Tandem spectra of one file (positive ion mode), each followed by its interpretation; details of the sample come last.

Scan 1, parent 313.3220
VERY STRONG [> 60 %] at m/z 268.2644 [C17H34NO+]; 313.3224 [C19H41N2O+ precursor].
MEDIUM [5–25 %] at m/z 57.0709 [C4H9+]; 71.0864 [C5H11+]; 85.1020 [C6H13+]; 95.0864 [C7H11+]; 269.2679.
WEAK [≤ 5 %] at m/z 58.0661; 69.0709; 81.0707; 86.0973; 93.0703; 97.1019; 109.1019; 121.1015; 177.0551; 277.2179; 295.2266.
Call: [M+H]+ of C19H40N2O; probably N-[3-(dimethylamino)propyl]tetradecanamide, CCCCCCCCCCCCCC(=O)NCCCN(C)C or a near isomer. Estimated probability 0.78. Elutes at 1306 s.
Candidates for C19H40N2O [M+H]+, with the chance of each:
N-[3-(dimethylamino)propyl]tetradecanamide, CCCCCCCCCCCCCC(=O)NCCCN(C)C: 78%
not listed: 22%

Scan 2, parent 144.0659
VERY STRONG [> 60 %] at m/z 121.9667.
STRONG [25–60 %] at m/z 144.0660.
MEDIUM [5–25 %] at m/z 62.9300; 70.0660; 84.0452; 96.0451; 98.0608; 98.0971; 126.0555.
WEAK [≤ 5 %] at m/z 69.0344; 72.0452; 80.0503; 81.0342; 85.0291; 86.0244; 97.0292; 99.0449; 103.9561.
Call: Composition C6H10NO3+; not identified further. A better scan would help confirm this. Some main peaks are unassigned, so the spectrum may be mixed. Elutes at 1307 s.

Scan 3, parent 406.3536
VERY STRONG [> 60 %] at m/z 406.3532 [C22H48NO5+ precursor].
STRONG [25–60 %] at m/z 132.1025 [C6H14NO2+]; 314.3068 [C19H40NO2+].
MEDIUM [5–25 %] at m/z 58.0660 [C3H8N+]; 128.0326; 315.3087.
WEAK [≤ 5 %] at m/z 71.0863 [C5H11+]; 72.0817 [C4H10N+]; 89.0608; 100.0768; 107.0859; 118.0869 [C5H12NO2+]; 133.1061; 145.1149; 195.1225; 301.2145; 319.2262; 388.2483.
Call: Ion C22H48NO5+, likely [M]+ of C22H48NO5; structure open. Estimated probability 0.84. Elutes at 1308 s.
Candidates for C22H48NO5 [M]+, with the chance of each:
CCCCCCCCCCCCCC[N+](CCO)(CC(O)CO)CC(O)CO (in silico): 16%
not listed: 84%

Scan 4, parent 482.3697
VERY STRONG [> 60 %] at m/z 57.0344 [C3H5O+]; 89.0606 [C4H9O2+]; 157.1229 [C9H17O2+]; 283.1750.
STRONG [25–60 %] at m/z 59.0501 [C3H7O+]; 99.0810 [C6H11O+]; 133.0864 [C6H13O3+]; 357.2019; 465.3423.
MEDIUM [5–25 %] at m/z 53.0030 [C3HO+]; 90.9774; 115.0763 [C6H11O2+]; 175.1335 [C9H19O3+]; 177.1127 [C8H17O4+]; 183.1745 [C12H23O+]; 215.1647 [C12H23O3+]; 284.1792; 482.3638.
Call: Ion C24H52NO8+, likely [M+NH4]+ of C24H48O8; structure open. Estimated probability 0.87. Elutes at 1308 s.

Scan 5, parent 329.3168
VERY STRONG [> 60 %] at m/z 268.2642 [C17H34NO+].
STRONG [25–60 %] at m/z 329.3172 [C19H41N2O2+ precursor].
MEDIUM [5–25 %] at m/z 71.0863 [C5H11+]; 81.0707 [C6H9+]; 83.0863 [C6H11+]; 95.0863 [C7H11+]; 175.0970; 269.2675; 295.2274.
WEAK [≤ 5 %] at m/z 57.0708; 85.1021; 98.9848; 99.0811; 111.0810; 137.1329; 165.1279; 179.1437; 277.2172.
Call: [M+H]+ of C19H40N2O2; a weak lead is N,N-dimethyl-3-(tetradecanoylamino)propan-1-amine oxide, CCCCCCCCCCCCCC(=O)NCCC[N+](C)(C)[O-] or something close to it. Estimated probability 0.69. Elutes at 1309 s.
Candidates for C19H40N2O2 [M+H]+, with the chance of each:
N,N-dimethyl-3-(tetradecanoylamino)propan-1-amine oxide, CCCCCCCCCCCCCC(=O)NCCC[N+](C)(C)[O-]: 69%
not listed: 31%

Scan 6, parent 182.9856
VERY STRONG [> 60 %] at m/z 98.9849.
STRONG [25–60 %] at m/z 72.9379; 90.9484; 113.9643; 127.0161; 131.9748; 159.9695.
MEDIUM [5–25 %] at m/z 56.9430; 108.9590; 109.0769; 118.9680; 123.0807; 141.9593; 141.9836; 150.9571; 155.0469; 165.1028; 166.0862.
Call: Likely inorganic or metal-containing ion. Estimated probability 0.80. Elutes at 1309 s.

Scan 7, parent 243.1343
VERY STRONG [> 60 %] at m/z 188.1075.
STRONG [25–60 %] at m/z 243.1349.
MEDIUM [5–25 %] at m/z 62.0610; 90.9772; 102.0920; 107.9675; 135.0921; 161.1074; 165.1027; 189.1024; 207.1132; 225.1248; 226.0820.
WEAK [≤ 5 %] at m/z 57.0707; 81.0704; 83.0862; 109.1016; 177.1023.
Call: Tentative composition C11H19N2O4+. Some main peaks are unassigned, so the spectrum may be mixed. Elutes at 1309 s.

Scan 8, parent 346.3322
VERY STRONG [> 60 %] at m/z 346.3325 [C20H44NO3+ precursor].
STRONG [25–60 %] at m/z 284.2955 [C18H38NO+].
MEDIUM [5–25 %] at m/z 70.0660 [C4H8N+]; 88.0764 [C4H10NO+]; 102.0920 [C5H12NO+]; 285.2989.
WEAK [≤ 5 %] at m/z 57.0708 [C4H9+]; 58.0661; 71.0864 [C5H11+]; 85.1019; 89.0797; 103.0954; 132.1024; 146.1180; 150.1128; 240.2697; 328.3223 [C20H42NO2+]; 329.3249.
Call: [M+H]+ of C20H43NO3; a weak lead is 2-[2-(2-hydroxyethoxy)ethyl-tetradecylamino]ethanol, CCCCCCCCCCCCCCN(CCO)CCOCCO or something close to it. Estimated probability 0.54. Elutes at 1310 s.
Candidates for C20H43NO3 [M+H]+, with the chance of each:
2-[2-(2-hydroxyethoxy)ethyl-tetradecylamino]ethanol, CCCCCCCCCCCCCCN(CCO)CCOCCO: 54%
not listed: 46%

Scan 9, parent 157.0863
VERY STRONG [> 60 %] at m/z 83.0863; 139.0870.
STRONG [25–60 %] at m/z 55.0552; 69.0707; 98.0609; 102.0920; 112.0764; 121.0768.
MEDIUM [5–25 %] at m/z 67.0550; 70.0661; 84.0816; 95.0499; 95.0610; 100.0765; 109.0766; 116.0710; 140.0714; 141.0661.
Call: Losses from the precursor: C2H2O3 to 83.0863. Small ions: 116.0710 C5H10NO2+, 112.0764 C6H10NO+, 109.0766 C6H9N2+, 100.0765 C5H10NO+, 98.0609 C5H8NO+, 95.0610 C5H7N2+, 95.0499 C6H7O+, 84.0816 C5H10N+, 83.0863 C6H11+, 67.0550 C5H7+. Elutes at 1310 s.

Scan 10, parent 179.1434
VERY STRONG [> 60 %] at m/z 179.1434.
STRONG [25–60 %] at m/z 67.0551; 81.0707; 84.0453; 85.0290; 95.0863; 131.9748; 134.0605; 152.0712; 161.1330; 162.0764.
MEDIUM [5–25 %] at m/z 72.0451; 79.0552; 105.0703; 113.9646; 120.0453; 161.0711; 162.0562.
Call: Composition C12H19O+; not identified further. Elutes at 1310 s.

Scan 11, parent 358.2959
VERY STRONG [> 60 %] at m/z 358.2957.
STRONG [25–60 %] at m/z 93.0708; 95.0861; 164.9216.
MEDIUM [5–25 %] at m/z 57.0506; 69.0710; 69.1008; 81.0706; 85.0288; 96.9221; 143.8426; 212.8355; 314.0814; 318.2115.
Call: Tentative composition C20H40NO4+. A better scan would help confirm this. Elutes at 1311 s.

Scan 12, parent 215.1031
VERY STRONG [> 60 %] at m/z 74.0973 [C4H12N+]; 98.9849; 137.0714 [C7H9N2O+]; 215.1034 [C9H15N2O4+ precursor].
STRONG [25–60 %] at m/z 81.0344 [C5H5O+]; 151.9390; 179.0823 [C9H11N2O2+]; 197.0926 [C9H13N2O3+]; 198.1142.
MEDIUM [5–25 %] at m/z 72.0816 [C4H10N+]; 80.0502 [C5H6N+]; 116.0531; 125.0719 [C6H9N2O+]; 133.0764 [C8H9N2+]; 151.0869 [C8H11N2O+]; 161.0711 [C9H9N2O+]; 186.0791; 197.1294.
Call: Ion C9H15N2O4+, likely [M+H]+ of C9H14N2O4; structure open. Likely class: Diazines. Estimated probability 0.98. Elutes at 1311 s.
Candidates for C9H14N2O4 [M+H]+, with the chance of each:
1-(5-methylpyrazin-2-yl)butane-1,2,3,4-tetrol, Cc1cnc(C(O)C(O)C(O)CO)cn1: 5%
1-(6-methylpyrazin-2-yl)butane-1,2,3,4-tetrol, Cc1cncc(C(O)C(O)C(O)CO)n1: 5%
not listed: 90%

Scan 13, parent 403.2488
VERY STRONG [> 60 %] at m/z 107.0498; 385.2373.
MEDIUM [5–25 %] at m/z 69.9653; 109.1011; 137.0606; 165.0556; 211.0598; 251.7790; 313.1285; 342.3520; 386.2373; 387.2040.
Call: Small ions: 137.0606 C8H9O2+, 107.0498 C7H7O+. Elutes at 1312 s.

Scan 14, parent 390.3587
VERY STRONG [> 60 %] at m/z 390.3591 [C22H48NO4+ precursor].
STRONG [25–60 %] at m/z 149.0238; 284.2957 [C18H38NO+].
MEDIUM [5–25 %] at m/z 57.0708 [C4H9+]; 70.0660 [C4H8N+]; 71.0864 [C5H11+]; 88.0764 [C4H10NO+]; 102.0921 [C5H12NO+]; 285.2990; 372.3483 [C22H46NO3+].
WEAK [≤ 5 %] at m/z 85.1018; 89.0604; 113.1325; 167.0348; 195.1230.
Call: Ion C22H48NO4+, likely [M+H]+ of C22H47NO4; structure open. Estimated probability 0.82. Elutes at 1312 s.
Candidates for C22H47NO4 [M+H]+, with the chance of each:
CCCCCCCCCCCCCCN(CCOCCO)CCOCCO: 53%
not listed: 47%

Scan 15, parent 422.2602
VERY STRONG [> 60 %] at m/z 422.2605 [C29H32N3+ precursor].
MEDIUM [5–25 %] at m/z 378.1975 [C26H24N3+].
WEAK [≤ 5 %] at m/z 195.1231; 230.0975 [C17H12N+]; 244.1004; 257.1080 [C18H13N2+]; 258.1135; 273.1395 [C19H17N2+]; 274.1427; 301.1706 [C21H21N2+]; 302.1750; 379.2013; 392.2148 [C27H26N3+]; 393.2177; 407.2363.
Call: Ion C29H32N3+, likely [M+H]+ of C29H31N3; structure open. Estimated probability 0.81. Elutes at 1312 s.
Candidates, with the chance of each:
CCN=C1C=CC(=C(c2ccc(NCC)cc2)c2ccc(NCC)cc2)c2ccccc21 as [M+H]+: 45%
victoria blue R, CCNc1ccc(C(=C2C=CC(=[N+](C)C)C=C2)c2ccc(N(C)C)cc2)c2ccccc12 as [M+H]+: 21%
not listed: 34%

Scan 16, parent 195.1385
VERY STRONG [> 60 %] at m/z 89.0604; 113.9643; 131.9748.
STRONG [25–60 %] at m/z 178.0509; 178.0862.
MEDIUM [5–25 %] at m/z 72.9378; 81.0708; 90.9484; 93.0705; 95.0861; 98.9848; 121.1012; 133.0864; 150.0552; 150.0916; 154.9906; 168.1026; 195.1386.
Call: Ion C12H19O2+, likely [M+H]+ of C12H18O2; structure open. Some main peaks are unassigned, so the spectrum may be mixed. Elutes at 1313 s.

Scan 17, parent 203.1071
VERY STRONG [> 60 %] at m/z 131.0861 [C10H11+]; 203.1071 [C13H15O2+ precursor].
STRONG [25–60 %] at m/z 73.0293 [C3H5O2+]; 85.0292 [C4H5O2+]; 126.0556; 144.0662; 162.0765.
MEDIUM [5–25 %] at m/z 60.0452; 69.0342 [C4H5O+]; 72.0451; 84.0451; 97.0290 [C5H5O2+]; 98.0610; 108.0448; 116.0711; 132.0894; 141.0704 [C11H9+]; 186.0766.
Call: Tentative composition C13H15O2+. The call may need more than this one scan. Estimated probability 0.84. Elutes at 1313 s.

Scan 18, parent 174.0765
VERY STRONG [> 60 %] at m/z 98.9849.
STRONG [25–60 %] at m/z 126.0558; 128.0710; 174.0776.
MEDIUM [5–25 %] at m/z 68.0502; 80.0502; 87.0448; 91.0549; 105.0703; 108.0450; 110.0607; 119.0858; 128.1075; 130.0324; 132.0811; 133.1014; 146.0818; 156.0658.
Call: Tentative composition C7H12NO4+. Elutes at 1313 s.

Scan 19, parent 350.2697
VERY STRONG [> 60 %] at m/z 90.0557 [C3H8NO2+].
STRONG [25–60 %] at m/z 350.2718 [C21H36NO3+ precursor].
MEDIUM [5–25 %] at m/z 67.0550 [C5H7+]; 79.0549 [C6H7+]; 81.0706 [C6H9+]; 93.0706 [C7H9+]; 95.0861 [C7H11+]; 105.0704 [C8H9+]; 107.0862 [C8H11+]; 109.1017 [C8H13+]; 121.1015 [C9H13+]; 243.2110; 261.2213; 309.1826; 310.2353.
WEAK [≤ 5 %] at m/z 89.0606; 133.1015; 135.1174.
Call: A weak lead: FA 18:3 amide of alanine, C21H35NO3, [M+H]+. Estimated probability 0.60. Elutes at 1314 s.

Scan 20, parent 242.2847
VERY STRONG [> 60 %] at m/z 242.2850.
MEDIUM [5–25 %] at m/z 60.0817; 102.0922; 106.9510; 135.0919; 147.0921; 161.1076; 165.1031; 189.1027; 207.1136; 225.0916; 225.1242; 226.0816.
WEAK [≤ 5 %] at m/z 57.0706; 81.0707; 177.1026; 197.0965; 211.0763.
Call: Tentative composition C16H36N+. Elutes at 1314 s.

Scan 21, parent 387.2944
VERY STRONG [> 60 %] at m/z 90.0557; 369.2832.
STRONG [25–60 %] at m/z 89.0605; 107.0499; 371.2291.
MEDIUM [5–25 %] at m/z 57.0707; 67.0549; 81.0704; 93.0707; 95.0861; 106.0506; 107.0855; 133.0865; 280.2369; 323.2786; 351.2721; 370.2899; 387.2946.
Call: Tentative composition C21H40NO5+. The selected precursor is its M+1 isotope peak. Estimated probability 0.50. Elutes at 1314 s.

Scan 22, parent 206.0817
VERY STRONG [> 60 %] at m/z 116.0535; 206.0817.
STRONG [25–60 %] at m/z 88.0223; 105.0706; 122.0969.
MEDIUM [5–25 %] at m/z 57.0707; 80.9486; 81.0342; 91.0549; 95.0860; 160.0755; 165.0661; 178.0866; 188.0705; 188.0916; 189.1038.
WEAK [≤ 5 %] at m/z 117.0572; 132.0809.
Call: Composition C11H12NO3+; not identified further. Elutes at 1315 s.

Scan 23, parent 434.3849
VERY STRONG [> 60 %] at m/z 434.3858 [C24H52NO5+ precursor].
STRONG [25–60 %] at m/z 328.3226 [C20H42NO2+].
MEDIUM [5–25 %] at m/z 70.0658 [C4H8N+]; 132.1026 [C6H14NO2+]; 146.1179 [C7H16NO2+]; 329.3234; 372.3490 [C22H46NO3+].
WEAK [≤ 5 %] at m/z 69.0706 [C5H9+]; 89.0603; 90.9773; 103.1170; 191.1074; 224.1658 [C13H22NO2+]; 242.1766; 270.1707; 271.1739; 386.0634; 407.7838.
Call: Ion C24H52NO5+, likely [M+H]+ of C24H51NO5; structure open. Estimated probability 0.85. Elutes at 1315 s.
Candidates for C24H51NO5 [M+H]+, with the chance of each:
CCCCCCCCCCCCCCN(CCOCCO)CCOCCOCCO (in silico): 22%
not listed: 78%

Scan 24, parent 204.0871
VERY STRONG [> 60 %] at m/z 85.0292 [C4H5O2+]; 149.0238.
STRONG [25–60 %] at m/z 81.0341 [C5H5O+]; 97.0291 [C5H5O2+]; 109.0290 [C6H5O2+]; 126.0555 [C6H8NO2+]; 127.0397 [C6H7O3+]; 187.0876; 204.0868 [C8H14NO5+ precursor].
MEDIUM [5–25 %] at m/z 57.0709 [C4H9+]; 69.0342 [C4H5O+]; 84.0451 [C4H6NO+]; 98.0607 [C5H8NO+]; 99.0446 [C5H7O2+]; 144.0659 [C6H10NO3+]; 159.0919; 161.0713; 162.0767 [C6H12NO4+].
Call: Composition C8H14NO5+; not identified further. Estimated probability 0.99. Elutes at 1316 s.

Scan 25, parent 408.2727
VERY STRONG [> 60 %] at m/z 89.0603; 195.1236 [C8H19O5+].
STRONG [25–60 %] at m/z 197.1908 [C13H25O+]; 250.1783 [C13H25NNaO2+]; 281.0758; 408.2754 [C21H39NNaO5+ precursor].
MEDIUM [5–25 %] at m/z 57.0705 [C4H9+]; 71.0864 [C5H11+]; 81.0190 [CH5O4+]; 85.0654 [C5H9O+]; 90.9771; 94.0270 [C3H5NNaO+]; 95.0860 [C7H11+]; 105.0702 [C8H9+]; 107.0859 [C8H11+]; 133.0863; 236.1619; 245.0762.
Call: Tentative composition C21H39NNaO5+. A better scan would help confirm this. Estimated probability 0.79. Elutes at 1316 s.

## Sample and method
Organism: Cyrtopodium glutiniferum
MS platform: Q Exactive Plus
Preparation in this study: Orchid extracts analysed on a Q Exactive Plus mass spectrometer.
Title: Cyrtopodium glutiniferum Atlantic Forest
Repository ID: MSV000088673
